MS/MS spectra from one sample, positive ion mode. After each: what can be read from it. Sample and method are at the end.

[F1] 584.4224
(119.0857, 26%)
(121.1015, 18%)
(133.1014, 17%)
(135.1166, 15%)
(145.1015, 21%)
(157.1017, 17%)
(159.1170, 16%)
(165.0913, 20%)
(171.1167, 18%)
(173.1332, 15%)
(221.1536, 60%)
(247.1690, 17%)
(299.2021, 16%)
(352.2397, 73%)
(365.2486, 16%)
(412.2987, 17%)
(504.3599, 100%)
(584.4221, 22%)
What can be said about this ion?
Low-mass fragments fit 173.1332 C13H17+, 171.1167 C13H15+, 159.1170 C12H15+, 157.1017 C12H13+, 145.1015 C11H13+, 135.1166 C10H15+, 133.1014 C10H13+, 121.1015 C9H13+, 119.0857 C9H11+. Candidate ion formulas, none certain: C36H59NO3P+ (score 0.11, explains 100%). Retention 8.3 min.

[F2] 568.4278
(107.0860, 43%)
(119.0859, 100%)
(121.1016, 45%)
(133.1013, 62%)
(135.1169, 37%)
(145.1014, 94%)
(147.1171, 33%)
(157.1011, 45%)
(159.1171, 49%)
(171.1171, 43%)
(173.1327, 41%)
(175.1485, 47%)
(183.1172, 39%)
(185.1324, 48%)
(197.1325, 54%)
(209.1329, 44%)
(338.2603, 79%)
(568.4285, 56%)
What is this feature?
Low-mass fragments fit 173.1327 C13H17+, 171.1171 C13H15+, 159.1171 C12H15+, 157.1011 C12H13+, 147.1171 C11H15+, 145.1014 C11H13+, 135.1169 C10H15+, 133.1013 C10H13+, 121.1016 C9H13+, 119.0859 C9H11+, 107.0860 C8H11+. Candidate ion formulas, none certain: C36H59NO2P+ (score 0.14, explains 100%). Retention 8.3 min.

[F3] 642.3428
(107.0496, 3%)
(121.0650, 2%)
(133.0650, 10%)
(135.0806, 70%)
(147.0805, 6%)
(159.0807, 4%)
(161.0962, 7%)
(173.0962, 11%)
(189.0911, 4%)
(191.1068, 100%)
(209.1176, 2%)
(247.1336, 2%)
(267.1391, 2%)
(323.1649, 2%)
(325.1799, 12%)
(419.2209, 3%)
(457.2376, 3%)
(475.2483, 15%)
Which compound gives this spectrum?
[M+NH4]+ of C39H44O7, probably CC(C)(c1ccc(OCC(O)COc2ccc(C(C)(C)c3ccc(OCC4CO4)cc3)cc2)cc1)c1ccc(OCC2CO2)cc1. Class: Benzene and substituted derivatives. Retention 8.3 min.
Fragment ions: 133.0650 C9H9O+; 135.0806 C9H11O+; 147.0805 C10H11O+; 159.0807 C11H11O+; 161.0962 C11H13O+; 173.0962 C12H13O+; 191.1068 C12H15O2+ (*C(C)(C)c1ccc(OCC2CO2)cc1); 325.1799 C21H25O3+; 475.2483 C30H35O5+ loss of C9H13NO2
Ranked candidates for C39H44O7 [M+NH4]+: CC(C)(c1ccc(OCC(O)COc2ccc(C(C)(C)c3ccc(OCC4CO4)cc3)cc2)cc1)c1ccc(OCC2CO2)cc1: 0.70; other: 0.30

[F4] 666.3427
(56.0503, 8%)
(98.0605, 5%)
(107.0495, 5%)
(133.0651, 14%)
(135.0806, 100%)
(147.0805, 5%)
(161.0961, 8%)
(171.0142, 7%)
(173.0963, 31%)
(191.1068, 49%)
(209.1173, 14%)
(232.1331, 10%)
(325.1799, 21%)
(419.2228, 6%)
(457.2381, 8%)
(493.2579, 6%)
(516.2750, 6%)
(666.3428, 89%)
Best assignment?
Ion formula probably C41H48NO7+. Retention 8.3 min.
Fragment ions: 56.0503 C3H6N+; 98.0605 C5H8NO+; 107.0495 C7H7O+; 133.0651 C9H9O+; 135.0806 C9H11O+; 147.0805 C10H11O+; 161.0961 C11H13O+; 173.0963 C12H13O+; 191.1068 C12H15O2+; 209.1173 C12H17O3+; 232.1331 C14H18NO2+; 325.1799 C21H25O3+; 419.2228 C27H31O4+; 457.2381 C30H33O4+; 493.2579 C30H37O6+ loss of C11H11NO; 516.2750 C32H38NO5+ loss of C9H10O2; 666.3428 precursor

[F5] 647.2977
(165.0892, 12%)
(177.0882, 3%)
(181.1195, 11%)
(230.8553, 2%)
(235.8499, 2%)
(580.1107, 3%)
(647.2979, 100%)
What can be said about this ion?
Tentatively CC(C)(c1ccc(OCC(O)COc2ccc(C(C)(C)c3ccc(OCC4CO4)cc3)cc2)cc1)c1ccc(OCC2CO2)cc1 (C39H44O7, [M+Na]+). Class: Benzene and substituted derivatives. Another ion of the same compound would help confirm this. Retention 8.3 min.
Fragment ions: 165.0892 C8H14NaO2+; 177.0882 C9H14NaO2+; 181.1195 C9H18NaO2+; 647.2979 precursor

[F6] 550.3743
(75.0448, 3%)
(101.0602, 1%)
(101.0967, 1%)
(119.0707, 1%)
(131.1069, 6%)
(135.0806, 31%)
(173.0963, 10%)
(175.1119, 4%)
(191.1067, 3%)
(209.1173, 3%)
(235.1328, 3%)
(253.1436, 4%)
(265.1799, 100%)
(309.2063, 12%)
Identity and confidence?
Tentatively CCCCOCCOCC(O)COc1ccc(C(C)(C)c2ccc(OCC(O)COCCCC)cc2)cc1 (C31H48O7, [M+NH4]+). Class: Benzene and substituted derivatives. Retention 8.3 min.
Fragment ions: 131.1069 C7H15O2+; 135.0806 C9H11O+; 173.0963 C12H13O+; 253.1436 C14H21O4+; 265.1799 C16H25O3+; 309.2063 C18H29O4+
Ranked candidates for C31H48O7 [M+NH4]+: CCCCOCCOCC(O)COc1ccc(C(C)(C)c2ccc(OCC(O)COCCCC)cc2)cc1: 0.65; CC(C)COCCOCC(O)COc1ccc(C(C)(C)c2ccc(OCC(O)COCC(C)C)cc2)cc1 (in silico): 0.03; other: 0.32

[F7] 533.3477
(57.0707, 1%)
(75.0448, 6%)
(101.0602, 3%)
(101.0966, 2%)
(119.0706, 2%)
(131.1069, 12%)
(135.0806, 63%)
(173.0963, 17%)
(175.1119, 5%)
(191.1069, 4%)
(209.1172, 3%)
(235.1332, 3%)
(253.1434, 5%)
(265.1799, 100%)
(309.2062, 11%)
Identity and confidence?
[M+H]+ of C31H48O7, probably CCCCOCCOCC(O)COc1ccc(C(C)(C)c2ccc(OCC(O)COCCCC)cc2)cc1. Class: Benzene and substituted derivatives. Retention 8.3 min.
Fragment ions: 75.0448 C3H7O2+; 131.1069 C7H15O2+; 135.0806 C9H11O+; 173.0963 C12H13O+; 175.1119 C12H15O+; 253.1434 C14H21O4+; 265.1799 C16H25O3+ (*C(C)(C)c1ccc(OCC(O)COCCCC)cc1); 309.2062 C18H29O4+ (*C(C)(C)c1ccc(OCC(O)COCCOCCCC)cc1)
Ranked candidates for C31H48O7 [M+H]+: CCCCOCCOCC(O)COc1ccc(C(C)(C)c2ccc(OCC(O)COCCCC)cc2)cc1: 0.74; other: 0.26

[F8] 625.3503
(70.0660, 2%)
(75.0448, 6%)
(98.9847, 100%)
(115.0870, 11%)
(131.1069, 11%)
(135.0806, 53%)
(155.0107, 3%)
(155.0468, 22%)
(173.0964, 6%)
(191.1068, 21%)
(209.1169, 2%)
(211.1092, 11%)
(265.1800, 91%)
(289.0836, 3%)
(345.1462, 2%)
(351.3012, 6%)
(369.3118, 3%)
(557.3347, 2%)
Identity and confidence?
Likely formula C33H53O9P ([M+H]+, ion C33H54O9P+). Retention 8.3 min.
Fragment ions: 75.0448 C3H7O2+; 98.9847 H4O4P+; 131.1069 C7H15O2+; 135.0806 C9H11O+; 155.0468 C4H12O4P+; 173.0964 C12H13O+; 191.1068 C12H15O2+; 211.1092 C8H20O4P+; 265.1800 C16H25O3+; 351.3012 C19H44O3P+

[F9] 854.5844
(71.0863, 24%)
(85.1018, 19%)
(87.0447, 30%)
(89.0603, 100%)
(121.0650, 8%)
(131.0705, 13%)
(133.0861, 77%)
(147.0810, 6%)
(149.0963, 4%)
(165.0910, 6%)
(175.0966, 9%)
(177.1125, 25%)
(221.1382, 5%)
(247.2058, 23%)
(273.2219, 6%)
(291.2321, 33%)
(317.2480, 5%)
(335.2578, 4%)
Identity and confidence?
[M+NH4]+ of C43H80O15; a weak lead is CCCCCCCCCc1ccc(OCCOCCOCCOCCOCCOCCOCCOCCOCCOCCOCCOCCOCCOCCO)cc1 or something close to it. Class: Phenol ethers. Retention 8.4 min.
Fragment ions: 71.0863 C5H11+; 85.1018 C6H13+; 87.0447 C4H7O2+; 89.0603 C4H9O2+; 121.0650 C8H9O+; 131.0705 C6H11O3+; 133.0861 C6H13O3+; 147.0810 C10H11O+; 149.0963 C10H13O+; 165.0910 C10H13O2+; 175.0966 C8H15O4+; 177.1125 C8H17O4+; 221.1382 C10H21O5+; 247.2058 C17H27O+; 273.2219 C19H29O+; 291.2321 C19H31O2+; 317.2480 C21H33O2+; 335.2578 C21H35O3+
Ranked candidates for C43H80O15 [M+NH4]+: CCCCCCCCCc1ccc(OCCOCCOCCOCCOCCOCCOCCOCCOCCOCCOCCOCCOCCOCCO)cc1: 0.33; CCC(C)CCC(CC)c1ccc(OCCOCCOCCOCCOCCOCCOCCOCCOCCOCCOCCOCCOCCOCCO)cc1: 0.06; CCCCCCC(C)(C)c1ccc(OCCOCCOCCOCCOCCOCCOCCOCCOCCOCCOCCOCCOCCOCCO)cc1: 0.04; other: 0.57

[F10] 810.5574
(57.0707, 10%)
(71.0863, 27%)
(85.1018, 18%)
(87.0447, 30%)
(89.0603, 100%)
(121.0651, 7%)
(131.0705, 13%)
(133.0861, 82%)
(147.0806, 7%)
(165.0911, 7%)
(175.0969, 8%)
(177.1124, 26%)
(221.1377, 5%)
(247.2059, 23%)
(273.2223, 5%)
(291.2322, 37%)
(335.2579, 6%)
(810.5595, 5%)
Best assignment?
[M+NH4]+ of C41H76O14; a weak lead is CCCCCCCCCc1ccc(OCCOCCOCCOCCOCCOCCOCCOCCOCCOCCOCCOCCOCCO)cc1 or something close to it. Retention 8.4 min.
Fragment ions: 57.0707 C4H9+; 71.0863 C5H11+; 85.1018 C6H13+; 87.0447 C4H7O2+; 89.0603 C4H9O2+; 121.0651 C8H9O+; 131.0705 C6H11O3+; 133.0861 C6H13O3+; 147.0806 C10H11O+; 165.0911 C10H13O2+; 175.0969 C8H15O4+; 177.1124 C8H17O4+; 221.1377 C10H21O5+; 247.2059 C17H27O+; 273.2223 C19H29O+; 291.2322 C19H31O2+; 335.2579 C21H35O3+; 810.5595 precursor
Ranked candidates for C41H76O14 [M+NH4]+: CCCCCCCCCc1ccc(OCCOCCOCCOCCOCCOCCOCCOCCOCCOCCOCCOCCOCCO)cc1: 0.23; CCCCCCC(C)(C)c1ccc(OCCOCCOCCOCCOCCOCCOCCOCCOCCOCCOCCOCCOCCO)cc1: 0.05; CCC(C)CCC(CC)c1ccc(OCCOCCOCCOCCOCCOCCOCCOCCOCCOCCOCCOCCOCCO)cc1: 0.05; CCCCCC(C)(CC)c1ccc(OCCOCCOCCOCCOCCOCCOCCOCCOCCOCCOCCOCCOCCO)cc1: 0.03; other: 0.64

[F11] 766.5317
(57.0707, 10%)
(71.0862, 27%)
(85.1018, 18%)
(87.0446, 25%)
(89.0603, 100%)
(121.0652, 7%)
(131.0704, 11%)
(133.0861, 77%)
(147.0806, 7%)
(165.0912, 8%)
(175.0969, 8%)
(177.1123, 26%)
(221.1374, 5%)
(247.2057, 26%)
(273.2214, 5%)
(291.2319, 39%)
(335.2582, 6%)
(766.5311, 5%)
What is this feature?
[M+NH4]+ of C39H72O13; a weak lead is CCCCCCCCCc1ccc(OCCOCCOCCOCCOCCOCCOCCOCCOCCOCCOCCOCCO)cc1 or something close to it. Retention 8.4 min.
Fragment ions: 57.0707 C4H9+; 71.0862 C5H11+; 85.1018 C6H13+; 87.0446 C4H7O2+; 89.0603 C4H9O2+; 121.0652 C8H9O+; 131.0704 C6H11O3+; 133.0861 C6H13O3+; 147.0806 C10H11O+; 165.0912 C10H13O2+; 175.0969 C8H15O4+; 177.1123 C8H17O4+; 247.2057 C17H27O+; 273.2214 C19H29O+; 291.2319 C19H31O2+; 335.2582 C21H35O3+; 766.5311 precursor
Ranked candidates for C39H72O13 [M+NH4]+: CCCCCCCCCc1ccc(OCCOCCOCCOCCOCCOCCOCCOCCOCCOCCOCCOCCO)cc1: 0.33; CCCCCCC(C)(C)c1ccc(OCCOCCOCCOCCOCCOCCOCCOCCOCCOCCOCCOCCO)cc1: 0.04; other: 0.63

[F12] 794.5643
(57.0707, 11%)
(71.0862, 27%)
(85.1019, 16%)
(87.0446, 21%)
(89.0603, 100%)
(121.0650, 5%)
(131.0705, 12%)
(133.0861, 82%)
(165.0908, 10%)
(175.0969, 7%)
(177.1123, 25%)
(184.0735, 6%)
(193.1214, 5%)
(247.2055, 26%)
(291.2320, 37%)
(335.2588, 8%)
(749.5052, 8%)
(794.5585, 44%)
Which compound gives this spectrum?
Low-mass fragments fit 133.0861 C6H13O3+, 131.0705 C6H11O3+, 121.0650 C8H9O+, 89.0603 C4H9O2+, 87.0446 C4H7O2+, 85.1019 C6H13+, 71.0862 C5H11+, 57.0707 C4H9+. Often a marker: 133.0861 (polyethylene glycol unit), 89.0603 (polyethylene glycol unit); isomers are possible. Retention 8.4 min.

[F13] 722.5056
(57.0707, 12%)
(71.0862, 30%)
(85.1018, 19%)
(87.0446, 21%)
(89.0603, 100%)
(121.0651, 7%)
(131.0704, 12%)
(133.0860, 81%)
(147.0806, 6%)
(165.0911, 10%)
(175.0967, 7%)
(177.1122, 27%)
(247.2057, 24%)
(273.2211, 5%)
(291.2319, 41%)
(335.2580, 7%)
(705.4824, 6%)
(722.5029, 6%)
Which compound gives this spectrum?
[M+NH4]+ of C37H68O12; a weak lead is CCCCCCCCCc1ccc(OCCOCCOCCOCCOCCOCCOCCOCCOCCOCCOCCO)cc1 or something close to it. Class: Phenol ethers. Retention 8.4 min.
Fragment ions: 57.0707 C4H9+; 71.0862 C5H11+; 85.1018 C6H13+; 87.0446 C4H7O2+; 89.0603 C4H9O2+; 121.0651 C8H9O+; 131.0704 C6H11O3+; 133.0860 C6H13O3+; 147.0806 C10H11O+; 165.0911 C10H13O2+; 175.0967 C8H15O4+; 177.1122 C8H17O4+; 247.2057 C17H27O+; 273.2211 C19H29O+; 291.2319 C19H31O2+; 335.2580 C21H35O3+; 705.4824 C37H69O12+ loss of NH3; 722.5029 precursor
Ranked candidates for C37H68O12 [M+NH4]+: CCCCCCCCCc1ccc(OCCOCCOCCOCCOCCOCCOCCOCCOCCOCCOCCO)cc1: 0.37; CCCCCCC(C)(C)c1ccc(OCCOCCOCCOCCOCCOCCOCCOCCOCCOCCOCCO)cc1: 0.11; CCC(C)CCC(CC)c1ccc(OCCOCCOCCOCCOCCOCCOCCOCCOCCOCCOCCO)cc1: 0.06; other: 0.46

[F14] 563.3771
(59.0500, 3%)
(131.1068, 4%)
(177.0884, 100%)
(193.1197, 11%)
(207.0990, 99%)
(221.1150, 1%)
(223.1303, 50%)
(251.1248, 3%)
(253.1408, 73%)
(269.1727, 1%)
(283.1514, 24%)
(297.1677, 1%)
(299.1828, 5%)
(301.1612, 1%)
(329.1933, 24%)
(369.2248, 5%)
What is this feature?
Candidate ion formulas, none certain: C27H56NaO10+ (score 0.60, explains 96%). If right, neutral C27H56O10, [M+Na]+. Assuming C27H56NaO10+: main product ions: 329.1933 C15H30NaO6+, 299.1828 C14H28NaO5+. Retention 8.4 min.

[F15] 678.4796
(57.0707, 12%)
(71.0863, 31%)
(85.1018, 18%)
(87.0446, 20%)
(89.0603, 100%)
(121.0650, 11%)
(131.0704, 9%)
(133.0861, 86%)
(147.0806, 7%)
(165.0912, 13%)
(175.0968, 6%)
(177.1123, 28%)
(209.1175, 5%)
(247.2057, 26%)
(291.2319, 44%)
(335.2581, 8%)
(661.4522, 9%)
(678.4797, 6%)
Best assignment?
[M+NH4]+ of C35H64O11; a weak lead is CCCCCCCCCc1ccc(OCCOCCOCCOCCOCCOCCOCCOCCOCCOCCO)cc1 or something close to it. Class: Phenol ethers. Retention 8.4 min.
Fragment ions: 57.0707 C4H9+; 71.0863 C5H11+; 85.1018 C6H13+; 87.0446 C4H7O2+; 89.0603 C4H9O2+; 121.0650 C8H9O+; 131.0704 C6H11O3+; 133.0861 C6H13O3+; 147.0806 C10H11O+; 165.0912 C10H13O2+; 175.0968 C8H15O4+; 177.1123 C8H17O4+; 209.1175 C12H17O3+; 247.2057 C17H27O+; 291.2319 C19H31O2+; 335.2581 C21H35O3+; 661.4522 C35H65O11+ loss of NH3; 678.4797 precursor
Ranked candidates for C35H64O11 [M+NH4]+: CCCCCCCCCc1ccc(OCCOCCOCCOCCOCCOCCOCCOCCOCCOCCO)cc1: 0.18; CCCCCCC(C)(C)c1ccc(OCCOCCOCCOCCOCCOCCOCCOCCOCCOCCO)cc1: 0.14; CC(C)CC(C)CC(C)c1ccc(OCCOCCOCCOCCOCCOCCOCCOCCOCCOCCO)cc1: 0.06; other: 0.62

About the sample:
Organism: Juniperus horizontalis
MS platform: Orbitrap Fusion
Material: stem
Setting: botanical garden, adult live plants
Study: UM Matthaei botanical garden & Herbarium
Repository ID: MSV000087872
